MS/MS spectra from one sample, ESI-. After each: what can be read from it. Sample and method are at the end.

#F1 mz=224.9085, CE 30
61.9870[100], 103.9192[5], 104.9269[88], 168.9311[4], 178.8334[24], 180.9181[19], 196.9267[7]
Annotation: Reads as inorganic or metal-containing ion. RT = 12.2 min

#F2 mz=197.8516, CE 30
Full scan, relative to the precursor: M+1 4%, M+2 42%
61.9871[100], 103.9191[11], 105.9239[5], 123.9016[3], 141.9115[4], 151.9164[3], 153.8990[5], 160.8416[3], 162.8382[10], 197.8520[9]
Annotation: Reads as inorganic or metal-containing ion. RT = 12.2 min

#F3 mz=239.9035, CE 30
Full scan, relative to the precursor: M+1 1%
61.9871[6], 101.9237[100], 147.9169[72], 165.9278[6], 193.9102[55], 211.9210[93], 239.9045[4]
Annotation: Reads as inorganic or metal-containing ion. RT = 12.2 min

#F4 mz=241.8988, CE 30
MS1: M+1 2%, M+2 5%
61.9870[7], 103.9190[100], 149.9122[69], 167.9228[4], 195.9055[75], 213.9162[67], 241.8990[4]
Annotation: Reads as inorganic or metal-containing ion. RT = 12.2 min

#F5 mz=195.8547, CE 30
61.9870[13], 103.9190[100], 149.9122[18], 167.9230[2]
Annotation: Reads as inorganic or metal-containing ion. The spectrum may be mixed. RT = 12.2 min

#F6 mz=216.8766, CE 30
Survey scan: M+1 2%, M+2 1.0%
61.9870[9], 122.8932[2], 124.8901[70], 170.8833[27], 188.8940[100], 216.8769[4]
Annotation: Reads as inorganic or metal-containing ion. RT = 12.2 min

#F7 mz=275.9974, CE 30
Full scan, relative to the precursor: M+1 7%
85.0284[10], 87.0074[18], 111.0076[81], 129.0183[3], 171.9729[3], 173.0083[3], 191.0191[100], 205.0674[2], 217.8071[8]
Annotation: Low-mass fragments fit 111.0076 C5H3O3-, 87.0074 C3H3O3-. RT = 12.2 min

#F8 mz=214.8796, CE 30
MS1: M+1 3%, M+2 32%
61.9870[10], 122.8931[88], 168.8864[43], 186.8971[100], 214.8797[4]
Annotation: Reads as inorganic or metal-containing ion. RT = 12.2 min

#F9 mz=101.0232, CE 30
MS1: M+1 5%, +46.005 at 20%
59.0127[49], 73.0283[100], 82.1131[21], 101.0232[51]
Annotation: Best ion formula, uncertain: C4H5O3-. RT = 12.2 min.
Annotated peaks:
- 101.0232 = precursor
- 73.0283 = C3H5O2- (CO lost)
- 59.0127 = C2H3O2- (C2H2O lost)

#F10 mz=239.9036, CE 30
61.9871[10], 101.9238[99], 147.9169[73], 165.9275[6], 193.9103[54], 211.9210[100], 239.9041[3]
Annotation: Reads as inorganic or metal-containing ion. RT = 12.3 min

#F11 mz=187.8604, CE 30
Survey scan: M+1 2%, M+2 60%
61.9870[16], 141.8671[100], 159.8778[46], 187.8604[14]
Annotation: Reads as inorganic or metal-containing ion. RT = 12.2 min

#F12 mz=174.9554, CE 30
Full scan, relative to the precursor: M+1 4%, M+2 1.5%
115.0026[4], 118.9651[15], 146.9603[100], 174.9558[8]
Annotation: Reads as inorganic or metal-containing ion. RT = 12.3 min

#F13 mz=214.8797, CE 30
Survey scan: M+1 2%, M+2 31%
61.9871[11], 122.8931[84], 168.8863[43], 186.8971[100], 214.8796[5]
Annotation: Reads as inorganic or metal-containing ion. RT = 12.3 min

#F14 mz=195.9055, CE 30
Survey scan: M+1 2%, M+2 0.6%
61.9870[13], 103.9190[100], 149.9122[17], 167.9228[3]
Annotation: Reads as inorganic or metal-containing ion. RT = 12.2 min

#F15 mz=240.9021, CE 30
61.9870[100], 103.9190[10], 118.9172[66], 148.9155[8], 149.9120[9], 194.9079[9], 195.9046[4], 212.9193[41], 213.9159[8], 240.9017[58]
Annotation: Reads as inorganic or metal-containing ion. RT = 12.2 min

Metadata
Organism or sample type: Arabidopsis thaliana
MS platform: Thermo Q Exactive HF hybrid Orbitrap
Preparation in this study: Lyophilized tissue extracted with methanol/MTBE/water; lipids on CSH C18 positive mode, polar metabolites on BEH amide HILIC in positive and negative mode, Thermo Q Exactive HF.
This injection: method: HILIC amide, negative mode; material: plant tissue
Dataset: Arabidopsis Nit1 knockout metabolomics
Repository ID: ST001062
